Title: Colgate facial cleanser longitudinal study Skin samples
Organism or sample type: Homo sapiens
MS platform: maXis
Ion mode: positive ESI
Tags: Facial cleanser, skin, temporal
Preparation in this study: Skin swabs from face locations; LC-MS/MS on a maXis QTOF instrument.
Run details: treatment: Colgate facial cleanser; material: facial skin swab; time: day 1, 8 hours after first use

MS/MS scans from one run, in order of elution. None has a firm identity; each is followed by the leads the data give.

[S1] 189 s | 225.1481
**abundant (>33%)** 207.137 [C13H19O2+]; 225.149 [precursor]
**less abundant (8-33%)** 93.070 [C7H9+]; 109.101 [C8H13+]; 111.078; 127.114; 137.057; 147.081 [C10H11O+]; 171.116 [C13H15+]; 177.004; 202.089; 206.100; 207.010; 208.057; 209.132
What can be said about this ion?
Likely formula C13H20O3 ([M+H]+, ion C13H21O3+). Confidence 0.72.
Possible structures for C13H20O3 [M+H]+ (probability): 0.06 4-acetyl-4-methyl-1-propyl-8-oxabicyclo[3.2.1]octan-3-one, CCCC12CCC(O1)C(C)(C(C)=O)C(=O)C2; 0.03 3-heptyl-3,6-dihydro-1H-furo[3,4-c]furan-4-one, CCCCCCCC1OCC2=C1C(=O)OC2; 0.03 4,5-didehydroacaterin, C=C1C=C(C(O)CCCCCCC)C(=O)O1; 0.88 not listed

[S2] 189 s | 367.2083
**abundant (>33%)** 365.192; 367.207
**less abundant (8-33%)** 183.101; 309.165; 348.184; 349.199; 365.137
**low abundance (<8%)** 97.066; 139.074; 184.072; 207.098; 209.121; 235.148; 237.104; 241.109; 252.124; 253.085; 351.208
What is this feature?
Best ion formula, uncertain: C18H32NaO6+. A better scan would help confirm this.

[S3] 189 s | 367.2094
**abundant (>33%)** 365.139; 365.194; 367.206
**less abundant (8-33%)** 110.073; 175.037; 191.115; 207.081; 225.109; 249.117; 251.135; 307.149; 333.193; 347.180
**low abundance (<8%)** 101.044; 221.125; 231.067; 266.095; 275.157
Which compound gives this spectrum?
Best ion formula, uncertain: C18H32NaO6+. A better scan would help confirm this.

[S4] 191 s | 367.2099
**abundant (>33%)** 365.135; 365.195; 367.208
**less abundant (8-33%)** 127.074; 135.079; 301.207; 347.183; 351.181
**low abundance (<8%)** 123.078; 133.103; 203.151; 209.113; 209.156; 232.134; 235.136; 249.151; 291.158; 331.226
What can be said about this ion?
Best ion formula, uncertain: C18H32NaO6+. A better scan would help confirm this.

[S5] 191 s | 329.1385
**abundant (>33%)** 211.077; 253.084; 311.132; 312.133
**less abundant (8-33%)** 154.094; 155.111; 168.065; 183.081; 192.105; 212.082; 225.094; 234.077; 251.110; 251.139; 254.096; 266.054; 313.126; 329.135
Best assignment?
Best ion formula, uncertain: C19H21O5+. A better scan would help confirm this. Some main peaks are unassigned, so the spectrum may be mixed.

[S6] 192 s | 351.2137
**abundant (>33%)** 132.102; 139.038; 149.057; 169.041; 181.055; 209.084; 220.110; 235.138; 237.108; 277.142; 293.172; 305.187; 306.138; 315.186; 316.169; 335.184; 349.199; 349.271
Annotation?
Best ion formula, uncertain: C20H31O5+. A better scan would help confirm this.

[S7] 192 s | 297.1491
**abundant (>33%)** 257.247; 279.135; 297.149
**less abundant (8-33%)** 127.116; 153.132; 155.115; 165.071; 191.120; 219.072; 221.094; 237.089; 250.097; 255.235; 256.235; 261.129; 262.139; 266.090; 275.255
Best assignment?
Ion formula C19H21O3+; adduct and structure open. A better scan would help confirm this. Some main peaks are unassigned, so the spectrum may be mixed.

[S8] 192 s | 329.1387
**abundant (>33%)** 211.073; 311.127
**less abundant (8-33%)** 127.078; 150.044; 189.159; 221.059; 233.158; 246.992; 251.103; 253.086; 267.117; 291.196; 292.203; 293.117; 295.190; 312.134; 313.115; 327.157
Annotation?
Likely formula C19H20O5 ([M+H]+, ion C19H21O5+). Some main peaks are unassigned, so the spectrum may be mixed.

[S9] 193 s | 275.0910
**abundant (>33%)** 107.049 [C7H7O+]
**less abundant (8-33%)** 109.064 [C7H9O+]; 143.106; 178.096; 216.169; 221.032; 239.169; 241.098; 256.133; 273.172
**low abundance (<8%)** 191.175; 239.121
Identity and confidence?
Likely formula C15H14O5 ([M+H]+, ion C15H15O5+). Confidence 0.87.
Possible structures for C15H14O5 [M+H]+ (probability): 0.15 phloretin, O=C(CCc1ccc(O)cc1)c1c(O)cc(O)cc1O; 0.85 not listed

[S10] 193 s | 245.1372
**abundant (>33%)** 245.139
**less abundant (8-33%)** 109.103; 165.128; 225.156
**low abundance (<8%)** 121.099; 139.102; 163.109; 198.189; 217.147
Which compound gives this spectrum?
Best ion formula, uncertain: C12H21O5+. A better scan would help confirm this.

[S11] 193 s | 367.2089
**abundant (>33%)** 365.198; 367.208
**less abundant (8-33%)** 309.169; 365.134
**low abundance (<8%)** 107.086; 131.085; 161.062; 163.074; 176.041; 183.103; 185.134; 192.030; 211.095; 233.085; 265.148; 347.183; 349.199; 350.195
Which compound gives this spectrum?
Best ion formula, uncertain: C18H32NaO6+. A better scan would help confirm this.

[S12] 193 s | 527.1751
**abundant (>33%)** 181.049 [C9H9O4+]
**less abundant (8-33%)** 182.054; 185.081 [C9H13O4+]; 199.060 [C9H11O5+]; 325.093 [C15H17O8+]; 343.102 [C15H19O9+]
**low abundance (<8%)** 153.055; 183.057; 186.083; 200.065; 275.091; 326.096; 344.107
What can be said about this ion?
[M+H]+ of C24H30O13; a weak lead is COc1cc(C(=O)OCC2OC(Oc3cc(OC)c(OC)c(OC)c3)C(O)C(O)C2O)cc(OC)c1O or something close to it. Confidence 0.53.
Possible structures for C24H30O13 [M+H]+ (probability): 0.12 COc1cc(C(=O)OCC2OC(Oc3cc(OC)c(OC)c(OC)c3)C(O)C(O)C2O)cc(OC)c1O; 0.04 COc1cc(OC)c(OC2OC(COC(=O)c3cc(OC)c(O)c(OC)c3)C(O)C(O)C2O)c(OC)c1 (in silico); 0.84 not listed

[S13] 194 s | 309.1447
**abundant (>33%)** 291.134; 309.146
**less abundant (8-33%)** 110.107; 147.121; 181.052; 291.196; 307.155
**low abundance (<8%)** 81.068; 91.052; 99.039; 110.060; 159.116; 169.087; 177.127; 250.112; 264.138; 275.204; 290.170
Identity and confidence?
Best ion formula, uncertain: C15H21N2O5+. A better scan would help confirm this.

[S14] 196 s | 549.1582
**abundant (>33%)** 549.156 [precursor]
**less abundant (8-33%)** 181.051; 337.103 [C18H18NaO5+]
**low abundance (<8%)** 111.080 [C7H11O+]; 153.057; 182.052; 232.068; 233.076 [C11H14NaO4+]; 259.166 [C15H24NaO2+]; 303.080; 327.098; 335.127; 337.160 [C16H26NaO6+]; 337.207; 338.106; 363.211; 367.089 [C13H19O12+]; 547.171
What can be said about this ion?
Best ion formula, uncertain: C24H30NaO13+. A better scan would help confirm this. Confidence 0.79.

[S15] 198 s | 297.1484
**abundant (>33%)** 237.087; 279.138 [C19H19O2+]; 297.147 [precursor]
**less abundant (8-33%)** 107.047; 132.060; 133.063; 169.102 [C13H13+]; 199.077 [C13H11O2+]; 211.075 [C14H11O2+]; 213.092 [C14H13O2+]; 225.089 [C15H13O2+]; 251.105 [C17H15O2+]; 279.196; 280.137
**low abundance (<8%)** 131.047; 149.062; 212.080; 223.082
Annotation?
Ion formula C19H21O3+; adduct and structure open. A better scan would help confirm this. Confidence 0.97.
